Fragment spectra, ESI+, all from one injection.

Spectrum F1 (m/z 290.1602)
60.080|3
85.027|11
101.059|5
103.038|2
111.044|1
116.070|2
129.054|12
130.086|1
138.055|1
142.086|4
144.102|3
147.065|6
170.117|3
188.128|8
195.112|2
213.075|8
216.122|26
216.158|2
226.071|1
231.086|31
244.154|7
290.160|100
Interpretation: Likely the lipid CAR 6:1;O2 (C13H23NO6, [M+H]+). It comes off at 1.4 min.
Peak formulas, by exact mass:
m/z 290.160 precursor
m/z 244.154 C12H22NO4+ (loss of CH2O2)
m/z 231.086 C10H15O6+ (loss of C3H9N)
m/z 216.158 C11H22NO3+ (loss of C2H2O3)
m/z 216.122 C10H18NO4+ (loss of C3H6O2)
m/z 213.075 C10H13O5+ (loss of C3H11NO)
m/z 188.128 C9H18NO3+ (loss of C4H6O3)
m/z 170.117 C9H16NO2+ (loss of C4H8O4)
m/z 147.065 C6H11O4+ (loss of C7H13NO2)
m/z 144.102 C7H14NO2+ (loss of C6H10O4)
m/z 142.086 C7H12NO2+ (loss of C6H12O4)
m/z 130.086 C6H12NO2+ (loss of C7H12O4)
m/z 129.054 C6H9O3+ (loss of C7H15NO3)
m/z 116.070 C5H10NO2+ (loss of C8H14O4)
m/z 111.044 C6H7O2+ (loss of C7H17NO4)
m/z 103.038 C4H7O3+ (loss of C9H17NO3)
m/z 101.059 C5H9O2+ (loss of C8H15NO4)
m/z 60.080 C3H10N+

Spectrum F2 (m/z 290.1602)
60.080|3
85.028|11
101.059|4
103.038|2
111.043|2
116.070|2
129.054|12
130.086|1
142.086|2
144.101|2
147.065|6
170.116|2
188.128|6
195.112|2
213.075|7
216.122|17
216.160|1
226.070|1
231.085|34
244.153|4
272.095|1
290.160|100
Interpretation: Likely the lipid CAR 6:1;O2 (C13H23NO6, [M+H]+). It comes off at 1.4 min.
Peak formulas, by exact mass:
m/z 290.160 precursor
m/z 244.153 C12H22NO4+ (loss of CH2O2)
m/z 231.085 C10H15O6+ (loss of C3H9N)
m/z 216.122 C10H18NO4+ (loss of C3H6O2)
m/z 213.075 C10H13O5+ (loss of C3H11NO)
m/z 188.128 C9H18NO3+ (loss of C4H6O3)
m/z 170.116 C9H16NO2+ (loss of C4H8O4)
m/z 147.065 C6H11O4+ (loss of C7H13NO2)
m/z 144.101 C7H14NO2+ (loss of C6H10O4)
m/z 142.086 C7H12NO2+ (loss of C6H12O4)
m/z 129.054 C6H9O3+ (loss of C7H15NO3)
m/z 116.070 C5H10NO2+ (loss of C8H14O4)
m/z 111.043 C6H7O2+ (loss of C7H17NO4)
m/z 103.038 C4H7O3+ (loss of C9H17NO3)
m/z 101.059 C5H9O2+ (loss of C8H15NO4)
m/z 85.028 C4H5O2+
m/z 60.080 C3H10N+

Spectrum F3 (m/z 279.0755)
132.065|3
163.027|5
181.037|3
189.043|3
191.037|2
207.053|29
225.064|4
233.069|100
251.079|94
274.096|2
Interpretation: Neutral losses: CO to 251.079, CH2O2 to 233.069. Ranked ion formulas (unconfirmed): C12H17NaO4P+, score 0.09. It comes off at 1.5 min.

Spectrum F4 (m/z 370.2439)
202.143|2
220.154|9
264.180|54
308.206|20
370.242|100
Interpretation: Likely OCCOCCOCCN(CCOCCO)CCOCCOCCO (C16H35NO8, [M+H]+). Likely class: Benzene and substituted derivatives. It comes off at 1.6 min.
Peak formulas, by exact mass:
m/z 370.242 precursor
m/z 308.206 C14H30NO6+ (loss of C2H6O2)
m/z 264.180 C12H26NO5+ from *CCN(CCOCCO)CCOCCOCCO
m/z 220.154 C10H22NO4+ (loss of C6H14O4)
m/z 202.143 C10H20NO3+ (loss of C6H16O5)
Possible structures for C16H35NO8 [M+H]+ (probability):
OCCOCCOCCN(CCOCCO)CCOCCOCCO 72%
something else 28%

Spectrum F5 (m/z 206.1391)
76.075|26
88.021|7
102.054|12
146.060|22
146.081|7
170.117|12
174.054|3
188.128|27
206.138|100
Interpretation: Likely Dexpanthenol, CC(C)(CO)C(O)C(=O)NCCCO (C9H19NO4, [M+H]+). Likely class: Fatty Acyls. It comes off at 1.6 min.
Peak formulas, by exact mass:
m/z 206.138 precursor
m/z 188.128 C9H18NO3+ (loss of H2O)
m/z 170.117 C9H16NO2+ (loss of 2 H2O)
m/z 146.081 C6H12NO3+ from *NC(=O)C(O)C(C)(C)CO
m/z 102.054 C4H8NO2+ from *C(=O)NCCCO
m/z 76.075 C3H10NO+ (loss of C6H10O3)
Possible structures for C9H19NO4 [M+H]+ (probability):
Dexpanthenol, CC(C)(CO)C(O)C(=O)NCCCO 81%
something else 19%

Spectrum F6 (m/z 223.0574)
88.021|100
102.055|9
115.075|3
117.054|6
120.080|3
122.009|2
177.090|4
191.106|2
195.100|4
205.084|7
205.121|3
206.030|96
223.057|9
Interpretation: Tentatively 2-amino-4-(dimethylcarbamothioylsulfanyl)butanoic acid, CN(C)C(=S)SCCC(N)C(=O)O (C7H14N2O2S2, [M+H]+). Likely class: Carboxylic acids and derivatives. It comes off at 1.7 min.
Peak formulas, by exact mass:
m/z 223.057 precursor
m/z 206.030 C7H12NO2S2+ (loss of NH3)
m/z 102.055 C4H8NO2+ (loss of C3H7NS2)
m/z 88.021 C3H6NS+ (loss of C4H9NO2S)
Possible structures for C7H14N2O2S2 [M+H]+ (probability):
2-amino-4-(dimethylcarbamothioylsulfanyl)butanoic acid, CN(C)C(=S)SCCC(N)C(=O)O 53%
something else 47%

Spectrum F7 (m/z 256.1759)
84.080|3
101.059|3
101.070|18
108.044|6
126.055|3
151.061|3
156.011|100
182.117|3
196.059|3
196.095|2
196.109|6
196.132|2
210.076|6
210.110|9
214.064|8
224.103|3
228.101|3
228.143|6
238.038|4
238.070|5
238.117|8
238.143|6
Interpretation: Low-mass fragments fit 101.070 C4H9N2O+. It comes off at 1.8 min.

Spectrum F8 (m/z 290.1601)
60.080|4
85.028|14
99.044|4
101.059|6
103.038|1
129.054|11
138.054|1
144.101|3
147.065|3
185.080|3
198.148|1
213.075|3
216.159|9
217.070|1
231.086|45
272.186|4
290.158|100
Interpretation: Likely the lipid CAR 6:1;O2 (C13H23NO6, [M+H]+). It comes off at 1.8 min.
Peak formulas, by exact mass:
m/z 290.158 precursor
m/z 231.086 C10H15O6+ (loss of C3H9N)
m/z 216.159 C11H22NO3+ (loss of C2H2O3)
m/z 213.075 C10H13O5+ (loss of C3H11NO)
m/z 185.080 C9H13O4+ (loss of C4H11NO2)
m/z 147.065 C6H11O4+ (loss of C7H13NO2)
m/z 144.101 C7H14NO2+ (loss of C6H10O4)
m/z 129.054 C6H9O3+ (loss of C7H15NO3)
m/z 101.059 C5H9O2+ (loss of C8H15NO4)
m/z 99.044 C5H7O2+ (loss of C8H17NO4)
m/z 85.028 C4H5O2+
m/z 60.080 C3H10N+

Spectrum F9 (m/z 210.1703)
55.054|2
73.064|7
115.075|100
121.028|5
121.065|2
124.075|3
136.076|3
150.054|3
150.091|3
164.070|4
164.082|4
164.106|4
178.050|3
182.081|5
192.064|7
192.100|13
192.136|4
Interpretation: Unassigned. It comes off at 2.0 min.

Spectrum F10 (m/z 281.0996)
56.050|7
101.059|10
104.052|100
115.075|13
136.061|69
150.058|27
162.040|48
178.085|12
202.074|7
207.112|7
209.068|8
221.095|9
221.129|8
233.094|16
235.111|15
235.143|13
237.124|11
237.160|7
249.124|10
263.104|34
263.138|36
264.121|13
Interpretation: The ion is C10H13N6O4+. It comes off at 2.1 min.

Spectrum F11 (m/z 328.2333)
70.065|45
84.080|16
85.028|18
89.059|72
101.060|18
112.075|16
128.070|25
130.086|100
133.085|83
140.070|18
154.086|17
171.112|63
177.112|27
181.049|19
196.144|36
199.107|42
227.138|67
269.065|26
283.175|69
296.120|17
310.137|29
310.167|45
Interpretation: Ion formula probably C14H34NO7+. A better scan would help confirm this. It comes off at 2.3 min.
Peak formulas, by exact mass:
m/z 283.175 C12H27O7+ (loss of C2H7N)
m/z 177.112 C8H17O4+ (loss of C6H17NO3)
m/z 154.086 C8H12NO2+ (loss of C6H22O5)
m/z 133.085 C6H13O3+ (loss of C8H21NO4)
m/z 101.060 C5H9O2+
m/z 89.059 C4H9O2+
m/z 85.028 C4H5O2+

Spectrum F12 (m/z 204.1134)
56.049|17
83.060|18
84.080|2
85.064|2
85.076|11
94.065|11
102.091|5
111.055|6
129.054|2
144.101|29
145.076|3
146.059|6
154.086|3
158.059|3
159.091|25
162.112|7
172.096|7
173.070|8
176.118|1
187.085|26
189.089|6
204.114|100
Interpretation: The ion is C11H14N3O+. It comes off at 2.3 min.
Peak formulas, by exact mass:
m/z 204.114 precursor
m/z 187.085 C11H11N2O+ (loss of NH3)
m/z 176.118 C10H14N3+ (loss of CO)
m/z 173.070 C10H9N2O+ (loss of CH5N)
m/z 159.091 C10H11N2+ (loss of CH3NO)
m/z 158.059 C10H8NO+ (loss of CH6N2)
m/z 146.059 C9H8NO+ (loss of C2H6N2)
m/z 145.076 C9H9N2+ (loss of C2H5NO)
m/z 111.055 C5H7N2O+ (loss of C6H7N)
m/z 94.065 C6H8N+ (loss of C5H6N2O)
m/z 85.076 C4H9N2+ (loss of C7H5NO)
m/z 84.080 C5H10N+ (loss of C6H4N2O)
m/z 83.060 C4H7N2+ (loss of C7H7NO)
m/z 56.049 C3H6N+ (loss of C8H8N2O)

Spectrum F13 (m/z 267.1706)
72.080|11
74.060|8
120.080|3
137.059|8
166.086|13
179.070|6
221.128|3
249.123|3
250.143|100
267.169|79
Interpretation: Likely COc1cc(CCC(=O)NCCCCN)ccc1O (C14H22N2O3, [M+H]+). Likely class: Phenols. It comes off at 2.3 min.
Peak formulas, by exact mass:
m/z 267.169 precursor
m/z 250.143 C14H20NO3+ (loss of NH3)
m/z 179.070 C10H11O3+ from *C(=O)CCc1ccc(O)c(OC)c1
m/z 166.086 C9H12NO2+ (loss of C5H11NO)
m/z 137.059 C8H9O2+ from *Cc1ccc(O)c(OC)c1
m/z 74.060 C3H8NO+ (loss of C11H15NO2)
m/z 72.080 C4H10N+ from *CCCCN
Possible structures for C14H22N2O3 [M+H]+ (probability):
COc1cc(CCC(=O)NCCCCN)ccc1O 71%
something else 29%

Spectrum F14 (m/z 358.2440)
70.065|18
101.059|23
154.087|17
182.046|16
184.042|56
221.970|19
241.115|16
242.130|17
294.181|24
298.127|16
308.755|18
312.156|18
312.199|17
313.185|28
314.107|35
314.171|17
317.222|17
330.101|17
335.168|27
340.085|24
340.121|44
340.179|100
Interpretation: Ion formula probably C15H36NO8+. A better scan would help confirm this. It comes off at 2.4 min.

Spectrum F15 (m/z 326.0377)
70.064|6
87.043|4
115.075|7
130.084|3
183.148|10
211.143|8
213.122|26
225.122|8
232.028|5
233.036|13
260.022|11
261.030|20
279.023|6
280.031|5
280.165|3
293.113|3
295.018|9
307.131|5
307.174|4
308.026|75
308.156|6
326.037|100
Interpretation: Likely Urothion, CSc1c(C(O)CO)sc2nc3nc(N)[nH]c(=O)c3nc12 (C11H11N5O3S2, [M+H]+). It comes off at 2.4 min.
Peak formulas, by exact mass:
m/z 326.037 precursor
m/z 308.026 C11H10N5O2S2+ (loss of H2O)
m/z 295.018 C10H9N5O2S2+•
m/z 280.031 C10H10N5OS2+ (loss of CH2O2)
m/z 261.030 C10H7N5O2S+•
m/z 260.022 C10H6N5O2S+ (loss of CH6OS)
m/z 233.036 C9H7N5OS+•
m/z 232.028 C9H6N5OS+ (loss of C2H6O2S)
m/z 87.043 C4H7O2+
Possible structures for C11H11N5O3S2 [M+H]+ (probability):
Urothion, CSc1c(C(O)CO)sc2nc3nc(N)[nH]c(=O)c3nc12 71%
something else 29%

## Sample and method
Source given for the study: environmental samples
Acquired on: LTQ Orbitrap Elite
Study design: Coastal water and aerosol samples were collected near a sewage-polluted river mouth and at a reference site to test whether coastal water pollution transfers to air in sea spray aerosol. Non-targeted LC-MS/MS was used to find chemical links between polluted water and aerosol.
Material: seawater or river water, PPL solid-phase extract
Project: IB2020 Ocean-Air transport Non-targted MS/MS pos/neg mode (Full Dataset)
